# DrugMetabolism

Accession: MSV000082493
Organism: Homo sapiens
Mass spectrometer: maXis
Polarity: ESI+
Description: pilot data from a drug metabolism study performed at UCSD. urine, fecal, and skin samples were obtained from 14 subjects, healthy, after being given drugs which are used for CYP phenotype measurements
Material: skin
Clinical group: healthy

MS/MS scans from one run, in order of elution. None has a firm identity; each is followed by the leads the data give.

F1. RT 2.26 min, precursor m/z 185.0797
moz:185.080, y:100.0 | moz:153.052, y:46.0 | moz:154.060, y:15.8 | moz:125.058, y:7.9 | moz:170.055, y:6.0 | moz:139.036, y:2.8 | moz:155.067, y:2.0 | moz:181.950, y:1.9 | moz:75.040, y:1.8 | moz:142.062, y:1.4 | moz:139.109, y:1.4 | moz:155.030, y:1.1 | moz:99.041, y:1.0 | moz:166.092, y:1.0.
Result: Ion formula C9H13O4+; adduct and structure open. This scan alone may not settle the call.

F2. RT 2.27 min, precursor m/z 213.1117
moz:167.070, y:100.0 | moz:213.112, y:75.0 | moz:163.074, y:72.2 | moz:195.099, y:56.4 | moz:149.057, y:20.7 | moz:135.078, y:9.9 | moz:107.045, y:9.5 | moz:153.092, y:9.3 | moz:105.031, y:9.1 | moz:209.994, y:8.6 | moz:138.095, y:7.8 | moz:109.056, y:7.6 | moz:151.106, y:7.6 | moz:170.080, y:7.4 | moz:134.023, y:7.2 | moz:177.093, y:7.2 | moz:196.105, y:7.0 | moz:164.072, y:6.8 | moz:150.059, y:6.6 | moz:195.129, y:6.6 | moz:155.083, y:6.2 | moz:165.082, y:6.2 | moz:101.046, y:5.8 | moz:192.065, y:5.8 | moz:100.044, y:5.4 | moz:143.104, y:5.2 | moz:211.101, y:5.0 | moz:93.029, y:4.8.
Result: Likely formula C11H16O4 ([M+H]+, ion C11H17O4+). Confidence 0.80.
Structure candidates for C11H16O4 [M+H]+, most likely first: 22% 4-(3-hydroxypropyl)-2,6-dimethoxyphenol, COc1cc(CCCO)cc(OC)c1O; 7% 6-(2-hydroxyethyl)-3,4-dimethoxy-2-methylphenol, COc1cc(CCO)c(O)c(C)c1OC; 71% other
Assigned peaks: m/z 213.112 C11H17O4+ (precursor); m/z 195.099 C11H15O3+ loss of H2O; m/z 167.070 C9H11O3+ loss of C2H6O; m/z 163.074 C10H11O2+ loss of CH6O2; m/z 135.078 C9H11O+ loss of C2H6O3

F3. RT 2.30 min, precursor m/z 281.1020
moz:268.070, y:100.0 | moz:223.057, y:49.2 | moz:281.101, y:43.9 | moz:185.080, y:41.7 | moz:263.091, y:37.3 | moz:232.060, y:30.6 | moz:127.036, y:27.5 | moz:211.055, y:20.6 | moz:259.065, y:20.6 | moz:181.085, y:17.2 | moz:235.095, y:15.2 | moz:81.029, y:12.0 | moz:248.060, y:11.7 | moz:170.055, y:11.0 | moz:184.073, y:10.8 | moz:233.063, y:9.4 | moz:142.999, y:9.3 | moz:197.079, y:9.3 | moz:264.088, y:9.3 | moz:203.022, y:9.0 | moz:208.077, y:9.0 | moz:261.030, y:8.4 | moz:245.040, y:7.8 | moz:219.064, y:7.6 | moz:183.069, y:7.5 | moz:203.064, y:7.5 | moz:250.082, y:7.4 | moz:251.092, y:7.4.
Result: Tentative composition C14H17O6+. Possibly formed in the source. Much of the strong signal is not assigned to this ion.

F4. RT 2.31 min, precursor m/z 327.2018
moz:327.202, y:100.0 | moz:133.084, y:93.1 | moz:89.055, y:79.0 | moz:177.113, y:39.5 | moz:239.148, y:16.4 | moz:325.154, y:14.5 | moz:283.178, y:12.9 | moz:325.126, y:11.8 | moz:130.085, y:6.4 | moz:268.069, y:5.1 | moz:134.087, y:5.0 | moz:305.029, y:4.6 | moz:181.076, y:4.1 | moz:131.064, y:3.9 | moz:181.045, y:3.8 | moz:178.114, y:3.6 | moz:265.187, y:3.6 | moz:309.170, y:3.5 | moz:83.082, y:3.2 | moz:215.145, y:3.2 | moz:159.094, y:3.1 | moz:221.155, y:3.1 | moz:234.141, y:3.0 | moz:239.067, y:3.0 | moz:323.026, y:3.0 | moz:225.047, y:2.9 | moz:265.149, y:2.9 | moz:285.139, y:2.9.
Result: [M+H]+ of C14H30O8; best candidate, uncertain: heptaethylene glycol, OCCOCCOCCOCCOCCOCCOCCO. This scan alone may not settle the call. Confidence 0.52.
Structure candidates for C14H30O8 [M+H]+, most likely first: 52% heptaethylene glycol, OCCOCCOCCOCCOCCOCCOCCO; 48% other
Assigned peaks: m/z 327.202 C14H31O8+ (precursor); m/z 239.148 C10H23O6+ loss of C4H8O2; m/z 177.113 C8H17O4+; m/z 133.084 C6H13O3+

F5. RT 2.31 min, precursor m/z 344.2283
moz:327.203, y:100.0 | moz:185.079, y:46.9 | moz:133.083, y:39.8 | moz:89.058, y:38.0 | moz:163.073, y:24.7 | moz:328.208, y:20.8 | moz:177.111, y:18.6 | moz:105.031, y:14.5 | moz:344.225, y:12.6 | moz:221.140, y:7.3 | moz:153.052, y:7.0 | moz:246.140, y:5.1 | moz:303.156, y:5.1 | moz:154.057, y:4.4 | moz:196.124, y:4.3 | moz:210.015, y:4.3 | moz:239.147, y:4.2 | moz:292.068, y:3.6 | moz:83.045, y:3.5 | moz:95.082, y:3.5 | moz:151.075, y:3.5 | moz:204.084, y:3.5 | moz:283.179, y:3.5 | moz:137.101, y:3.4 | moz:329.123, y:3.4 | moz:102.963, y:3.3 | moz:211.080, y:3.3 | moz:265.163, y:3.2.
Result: Ion formula C14H34NO8+; adduct and structure open.

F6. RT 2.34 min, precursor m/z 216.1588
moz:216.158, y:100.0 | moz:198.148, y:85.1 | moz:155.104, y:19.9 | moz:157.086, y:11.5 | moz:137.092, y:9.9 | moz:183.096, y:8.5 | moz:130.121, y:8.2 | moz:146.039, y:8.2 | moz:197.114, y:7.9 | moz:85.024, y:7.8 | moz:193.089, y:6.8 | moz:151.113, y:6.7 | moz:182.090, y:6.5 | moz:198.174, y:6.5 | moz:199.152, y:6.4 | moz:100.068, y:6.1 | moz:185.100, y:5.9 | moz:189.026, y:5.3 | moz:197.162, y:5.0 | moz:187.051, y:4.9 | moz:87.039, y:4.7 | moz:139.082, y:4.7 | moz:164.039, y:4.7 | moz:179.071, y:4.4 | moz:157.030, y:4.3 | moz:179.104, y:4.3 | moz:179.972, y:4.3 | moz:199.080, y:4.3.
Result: Likely formula C11H21NO3 ([M+H]+, ion C11H22NO3+). Confidence 0.72.
Assigned peaks: m/z 216.158 C11H22NO3+ (precursor); m/z 198.148 C11H20NO2+ loss of H2O; m/z 157.086 C8H13O3+ loss of C3H9N; m/z 130.121 C7H16NO+ loss of C4H6O2

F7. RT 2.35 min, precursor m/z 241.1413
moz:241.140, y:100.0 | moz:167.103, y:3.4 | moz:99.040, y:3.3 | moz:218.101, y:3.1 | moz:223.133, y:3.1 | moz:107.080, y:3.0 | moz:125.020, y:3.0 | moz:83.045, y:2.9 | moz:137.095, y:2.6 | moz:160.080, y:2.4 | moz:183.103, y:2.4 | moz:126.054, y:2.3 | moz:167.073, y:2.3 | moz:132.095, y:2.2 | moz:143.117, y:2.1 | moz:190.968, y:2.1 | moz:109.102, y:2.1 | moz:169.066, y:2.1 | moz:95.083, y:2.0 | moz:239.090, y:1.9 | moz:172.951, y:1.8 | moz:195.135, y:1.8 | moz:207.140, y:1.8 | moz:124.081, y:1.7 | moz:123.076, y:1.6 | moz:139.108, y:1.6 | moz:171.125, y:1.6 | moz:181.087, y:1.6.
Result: Tentative composition C13H21O4+. This spectrum alone may not be enough to confirm it.

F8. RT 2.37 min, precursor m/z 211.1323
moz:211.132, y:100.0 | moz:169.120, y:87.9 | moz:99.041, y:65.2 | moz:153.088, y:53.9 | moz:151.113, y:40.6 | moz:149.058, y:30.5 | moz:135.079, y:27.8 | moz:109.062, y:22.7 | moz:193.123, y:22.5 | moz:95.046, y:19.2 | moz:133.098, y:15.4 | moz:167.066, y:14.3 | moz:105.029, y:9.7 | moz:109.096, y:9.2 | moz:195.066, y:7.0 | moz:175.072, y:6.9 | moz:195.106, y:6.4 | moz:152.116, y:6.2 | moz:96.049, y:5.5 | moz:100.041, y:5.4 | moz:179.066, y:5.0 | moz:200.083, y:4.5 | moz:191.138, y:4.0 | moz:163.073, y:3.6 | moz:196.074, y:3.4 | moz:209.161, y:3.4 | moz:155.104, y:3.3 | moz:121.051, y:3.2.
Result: Ion formula C12H19O3+; adduct and structure open. This scan alone may not settle the call.

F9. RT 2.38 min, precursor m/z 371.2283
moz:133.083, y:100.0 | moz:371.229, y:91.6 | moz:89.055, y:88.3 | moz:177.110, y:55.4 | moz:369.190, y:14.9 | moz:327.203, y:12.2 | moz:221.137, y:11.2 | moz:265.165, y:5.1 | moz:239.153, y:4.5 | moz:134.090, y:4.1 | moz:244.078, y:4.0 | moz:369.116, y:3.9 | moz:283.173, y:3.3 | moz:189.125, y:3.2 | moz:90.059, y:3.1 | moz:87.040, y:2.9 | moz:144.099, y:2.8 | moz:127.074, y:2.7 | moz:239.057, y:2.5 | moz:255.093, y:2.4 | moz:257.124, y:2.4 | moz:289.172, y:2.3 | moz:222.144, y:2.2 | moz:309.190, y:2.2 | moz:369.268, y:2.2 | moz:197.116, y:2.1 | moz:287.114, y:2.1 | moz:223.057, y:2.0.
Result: Ion formula C16H35O9+; adduct and structure open. This scan alone may not settle the call. Much of the strong signal is not assigned to this ion.

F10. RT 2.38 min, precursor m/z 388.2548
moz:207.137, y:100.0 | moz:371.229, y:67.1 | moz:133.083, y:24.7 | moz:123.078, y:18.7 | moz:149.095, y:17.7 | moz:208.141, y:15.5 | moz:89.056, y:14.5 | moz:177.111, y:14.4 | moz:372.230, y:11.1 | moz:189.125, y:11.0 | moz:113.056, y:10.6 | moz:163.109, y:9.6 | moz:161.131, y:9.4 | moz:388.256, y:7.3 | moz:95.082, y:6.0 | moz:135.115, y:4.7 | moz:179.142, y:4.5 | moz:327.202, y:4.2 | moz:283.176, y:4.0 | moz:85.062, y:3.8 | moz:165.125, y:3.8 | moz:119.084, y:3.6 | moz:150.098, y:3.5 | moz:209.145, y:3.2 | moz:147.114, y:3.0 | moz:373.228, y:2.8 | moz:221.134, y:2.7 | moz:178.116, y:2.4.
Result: [M+NH4]+ of C16H34O9, probably Octaethylene glycol, OCCOCCOCCOCCOCCOCCOCCOCCO. Confidence 0.82.
Structure candidates for C16H34O9 [M+NH4]+, most likely first: 82% Octaethylene glycol, OCCOCCOCCOCCOCCOCCOCCOCCO; 18% other
Assigned peaks: m/z 388.256 C16H38NO9+ (precursor); m/z 371.229 C16H35O9+ loss of NH3; m/z 327.202 C14H31O8+ from *OCCOCCOCCOCCOCCOCCOCCO; m/z 207.137 C13H19O2+; m/z 189.125 C13H17O+; m/z 179.142 C12H19O+; m/z 177.111 C8H17O4+ from *CCOCCOCCOCCO; m/z 161.131 C12H17+; m/z 149.095 C10H13O+; m/z 135.115 C10H15+; m/z 123.078 C8H11O+

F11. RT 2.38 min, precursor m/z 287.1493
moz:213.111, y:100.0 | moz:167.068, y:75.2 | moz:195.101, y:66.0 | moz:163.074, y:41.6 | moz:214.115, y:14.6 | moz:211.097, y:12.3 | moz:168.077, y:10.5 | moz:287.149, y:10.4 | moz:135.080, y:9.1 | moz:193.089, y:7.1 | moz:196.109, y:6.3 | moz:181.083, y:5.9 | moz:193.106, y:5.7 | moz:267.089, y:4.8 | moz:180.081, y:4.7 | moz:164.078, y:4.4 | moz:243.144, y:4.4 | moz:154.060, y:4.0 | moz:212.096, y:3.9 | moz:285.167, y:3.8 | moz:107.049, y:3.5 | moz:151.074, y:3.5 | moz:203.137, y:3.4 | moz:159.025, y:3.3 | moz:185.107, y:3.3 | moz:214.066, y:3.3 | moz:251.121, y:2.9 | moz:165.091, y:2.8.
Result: [M+H]+ of C14H22O6; best candidate, uncertain: COc1cc(CCCO)cc(OC)c1OC(CO)CO. Class: Benzene and substituted derivatives. Confidence 0.63.
Structure candidates for C14H22O6 [M+H]+, most likely first: 63% COc1cc(CCCO)cc(OC)c1OC(CO)CO; 37% other
Assigned peaks: m/z 287.149 C14H23O6+ (precursor); m/z 213.111 C11H17O4+ loss of C3H6O2; m/z 211.097 C11H15O4+ loss of C3H8O2; m/z 195.101 C11H15O3+ loss of C3H8O3; m/z 193.106 C8H17O5+ loss of C6H6O; m/z 181.083 C10H13O3+; m/z 135.080 C9H11O+

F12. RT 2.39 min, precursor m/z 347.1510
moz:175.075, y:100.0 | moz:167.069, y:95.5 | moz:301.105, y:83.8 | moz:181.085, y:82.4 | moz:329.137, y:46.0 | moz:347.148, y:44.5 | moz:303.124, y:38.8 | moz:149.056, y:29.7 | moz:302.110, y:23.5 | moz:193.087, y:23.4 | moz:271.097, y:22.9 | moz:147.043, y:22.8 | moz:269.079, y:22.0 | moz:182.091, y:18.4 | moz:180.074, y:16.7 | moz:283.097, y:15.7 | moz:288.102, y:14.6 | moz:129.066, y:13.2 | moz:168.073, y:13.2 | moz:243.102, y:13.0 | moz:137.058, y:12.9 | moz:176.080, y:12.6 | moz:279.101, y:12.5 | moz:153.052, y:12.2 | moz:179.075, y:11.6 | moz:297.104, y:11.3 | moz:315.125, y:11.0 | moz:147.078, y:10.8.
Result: Likely formula C19H22O6 ([M+H]+, ion C19H23O6+). This scan alone may not settle the call. Confidence 0.86.
Structure candidates for C19H22O6 [M+H]+, most likely first: 29% Oc1ccc2cc1-c1cc(ccc1O)CC(O)C(O)CC(O)C(O)C2; 9% Oc1ccc2cc1-c1cc(ccc1O)CC(O)C(O)C(O)CC(O)C2; 62% other
Assigned peaks: m/z 347.148 C19H23O6+ (precursor); m/z 329.137 C19H21O5+ loss of H2O; m/z 303.124 C17H19O5+ loss of C2H4O; m/z 301.105 C17H17O5+ loss of C2H6O; m/z 283.097 C17H15O4+ loss of C2H8O2; m/z 279.101 C18H15O3+ loss of CH8O3; m/z 271.097 C16H15O4+ loss of C3H8O2; m/z 269.079 C16H13O4+ loss of C3H10O2; m/z 243.102 C15H15O3+; m/z 193.087 C11H13O3+; m/z 181.085 C10H13O3+; m/z 175.075 C11H11O2+; m/z 167.069 C9H11O3+; m/z 147.078 C10H11O+; m/z 147.043 C9H7O2+; m/z 137.058 C8H9O2+

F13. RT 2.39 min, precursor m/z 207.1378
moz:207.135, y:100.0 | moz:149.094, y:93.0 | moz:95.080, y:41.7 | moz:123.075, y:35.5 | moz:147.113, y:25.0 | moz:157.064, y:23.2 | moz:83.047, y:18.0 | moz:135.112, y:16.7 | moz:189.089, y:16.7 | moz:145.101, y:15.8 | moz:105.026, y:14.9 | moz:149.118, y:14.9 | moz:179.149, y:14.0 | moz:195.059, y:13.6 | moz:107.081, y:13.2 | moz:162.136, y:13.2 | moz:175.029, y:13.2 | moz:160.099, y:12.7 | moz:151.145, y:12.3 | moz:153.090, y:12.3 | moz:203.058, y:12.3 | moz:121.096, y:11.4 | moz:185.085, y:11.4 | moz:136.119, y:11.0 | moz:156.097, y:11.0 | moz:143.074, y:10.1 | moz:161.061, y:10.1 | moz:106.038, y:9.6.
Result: Tentative composition C13H19O2+. Much of the strong signal is not assigned to this ion.

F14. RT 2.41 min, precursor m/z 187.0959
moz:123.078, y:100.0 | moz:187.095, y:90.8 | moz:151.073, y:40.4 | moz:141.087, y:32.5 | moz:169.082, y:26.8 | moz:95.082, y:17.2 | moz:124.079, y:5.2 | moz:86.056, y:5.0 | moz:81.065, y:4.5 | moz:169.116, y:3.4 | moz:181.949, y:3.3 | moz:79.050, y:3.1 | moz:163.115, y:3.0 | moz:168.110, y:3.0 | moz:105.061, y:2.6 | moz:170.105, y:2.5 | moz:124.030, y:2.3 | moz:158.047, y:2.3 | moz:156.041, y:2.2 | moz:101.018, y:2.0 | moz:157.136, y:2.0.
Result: Ion formula C9H15O4+; adduct and structure open. This scan alone may not settle the call.

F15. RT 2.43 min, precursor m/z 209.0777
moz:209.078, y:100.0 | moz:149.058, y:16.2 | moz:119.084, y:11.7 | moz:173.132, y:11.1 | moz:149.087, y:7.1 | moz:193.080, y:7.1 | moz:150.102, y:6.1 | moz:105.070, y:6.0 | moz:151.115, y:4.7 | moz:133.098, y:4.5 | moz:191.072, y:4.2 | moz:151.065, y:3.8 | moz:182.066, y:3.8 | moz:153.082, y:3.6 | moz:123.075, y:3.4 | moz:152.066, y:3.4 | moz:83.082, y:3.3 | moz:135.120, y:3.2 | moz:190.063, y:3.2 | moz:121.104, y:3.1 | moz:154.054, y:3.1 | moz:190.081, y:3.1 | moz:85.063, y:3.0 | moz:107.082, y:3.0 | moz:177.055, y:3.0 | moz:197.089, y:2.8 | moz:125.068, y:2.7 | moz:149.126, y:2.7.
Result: Tentative composition C9H14NaO4+.
